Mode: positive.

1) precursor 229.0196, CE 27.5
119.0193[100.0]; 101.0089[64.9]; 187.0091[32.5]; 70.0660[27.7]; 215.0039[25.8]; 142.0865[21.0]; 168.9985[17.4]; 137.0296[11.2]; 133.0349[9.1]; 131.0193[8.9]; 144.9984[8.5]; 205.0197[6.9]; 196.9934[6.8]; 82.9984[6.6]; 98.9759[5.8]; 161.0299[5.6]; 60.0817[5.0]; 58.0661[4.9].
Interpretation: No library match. No confident formula. Precursor loses C2H2O to 187.0091, C2H4O2 to 168.9985.

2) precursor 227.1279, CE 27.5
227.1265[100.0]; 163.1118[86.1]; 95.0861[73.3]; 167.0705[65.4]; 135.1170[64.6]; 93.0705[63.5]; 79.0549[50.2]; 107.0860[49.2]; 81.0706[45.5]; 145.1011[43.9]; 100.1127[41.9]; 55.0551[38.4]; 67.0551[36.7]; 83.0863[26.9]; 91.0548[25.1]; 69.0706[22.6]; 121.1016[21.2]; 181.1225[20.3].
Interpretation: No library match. No confident formula. Precursor loses CH2O2 to 181.1225, CH2O2 + H2O to 163.1118, C5H8O4 to 95.0861, C6H10O4 to 81.0706. Fragments with one fitting formula: 167.0705 C9H11O3+, 163.1118 C11H15O+, 135.1170 C10H15+, 121.1016 C9H13+, 107.0860 C8H11+, 95.0861 C7H11+, 91.0548 C7H7+. Often a marker: 91.0548 (benzyl or tropylium); isomers are possible.

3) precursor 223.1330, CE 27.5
223.1329[100.0] C13H19O3+ (precursor); 85.0291[58.6] C4H5O2+; 137.0962[31.1] C9H13O+; 121.1014[13.7] C9H13+; 119.0859[9.6] C9H11+; 93.0704[9.4] C7H9+; 107.0860[8.9] C8H11+; 163.1121[5.8] C11H15O+; 205.1225[5.7] C13H17O2+; 109.1016[5.2] C8H13+; 179.1066[4.4] C11H15O2+; 95.0859[3.9] C7H11+; 91.0549[3.6] C7H7+; 165.0913[3.4] C10H13O2+; 105.0704[3.2] C8H9+; 145.1013[3.1] C11H13+; 109.0651[2.8] C7H9O+; 159.1168[2.8] C12H15+.
Interpretation: C13H19O3+; most likely C13H18O3 as [M+H]+. No structure assigned. Confidence 0.78.

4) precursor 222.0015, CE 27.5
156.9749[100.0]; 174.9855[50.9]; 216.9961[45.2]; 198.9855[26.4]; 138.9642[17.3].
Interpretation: Reads as inorganic or metal-containing ion. Confidence 0.80.

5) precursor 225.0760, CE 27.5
207.0654[100.0] C11H11O4+; 175.0392[86.3] C10H7O3+; 91.0549[65.8] C7H7+ benzyl/tropylium; 119.0495[60.6] C8H7O+; 147.0443[52.9] C9H7O2+ coumaroyl acylium; 85.0291[31.1] C4H5O2+; 192.0419[30.5] C10H8O4+•; 123.1172[21.7]; 81.0707[14.9] C6H9+; 119.0859[13.1] C9H11+; 207.1379[12.0]; 105.0705[11.9] C8H9+; 107.0860[11.3] C8H11+; 83.0499[10.8] C5H7O+; 95.0861[10.4] C7H11+; 123.0809[10.1] C8H11O+; 121.1017[10.0]; 147.0807[9.1] C10H11O+.
Interpretation: Likely Sinapic acid, COc1cc(C=CC(=O)O)cc(OC)c1O (C11H12O5, [M+H]+). Confidence 0.74.
Structure candidates for C11H12O5 [M+H]+, most likely first: Sinapic acid, COc1cc(C=CC(=O)O)cc(OC)c1O 0.74 | 3-(4-hydroxy-2,5-dimethoxyphenyl)prop-2-enoic acid, COc1cc(C=CC(=O)O)c(OC)cc1O 0.03 | something else 0.23

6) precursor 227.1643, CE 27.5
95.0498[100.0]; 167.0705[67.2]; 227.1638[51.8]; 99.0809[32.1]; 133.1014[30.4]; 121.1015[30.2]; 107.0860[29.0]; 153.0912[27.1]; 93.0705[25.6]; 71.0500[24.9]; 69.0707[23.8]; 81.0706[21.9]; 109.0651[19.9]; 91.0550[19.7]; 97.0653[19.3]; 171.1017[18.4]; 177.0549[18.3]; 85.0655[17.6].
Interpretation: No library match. No confident formula. Precursor loses C4H8 to 171.1017. Fragments with one fitting formula: 171.1017 C9H15O3+, 153.0912 C9H13O2+, 121.1015 C9H13+, 109.0651 C7H9O+, 107.0860 C8H11+, 99.0809 C6H11O+, 97.0653 C6H9O+, 95.0498 C6H7O+, 93.0705 C7H9+.

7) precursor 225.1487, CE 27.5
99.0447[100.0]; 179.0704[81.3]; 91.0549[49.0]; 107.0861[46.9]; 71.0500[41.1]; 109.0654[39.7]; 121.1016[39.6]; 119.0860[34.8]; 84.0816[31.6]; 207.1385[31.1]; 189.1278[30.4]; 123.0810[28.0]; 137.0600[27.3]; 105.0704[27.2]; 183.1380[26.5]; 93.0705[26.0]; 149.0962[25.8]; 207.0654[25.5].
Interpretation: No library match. No confident formula. Precursor loses H2O to 207.1385, 2 H2O to 189.1278, C2H2O to 183.1380. Fragments with one fitting formula: 149.0962 C10H13O+, 137.0600 C8H9O2+, 123.0810 C8H11O+, 121.1016 C9H13+, 119.0860 C9H11+, 109.0654 C7H9O+, 107.0861 C8H11+, 105.0704 C8H9+, 99.0447 C5H7O2+, 93.0705 C7H9+.

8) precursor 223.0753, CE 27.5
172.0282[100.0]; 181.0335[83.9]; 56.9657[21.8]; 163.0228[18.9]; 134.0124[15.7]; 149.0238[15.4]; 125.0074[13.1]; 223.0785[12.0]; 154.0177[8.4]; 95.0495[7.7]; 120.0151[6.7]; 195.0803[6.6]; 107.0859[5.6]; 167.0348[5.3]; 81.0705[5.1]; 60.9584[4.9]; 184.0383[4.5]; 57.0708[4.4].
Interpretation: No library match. No confident formula. Fragments with one fitting formula: 81.0705 C6H9+.

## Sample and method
Study organism: Rhynchosia volubilis
Acquired on: Q Exactive
Title: Reference metabolome of Rhynchosia volubilis, several tissues, redundant spectra removed
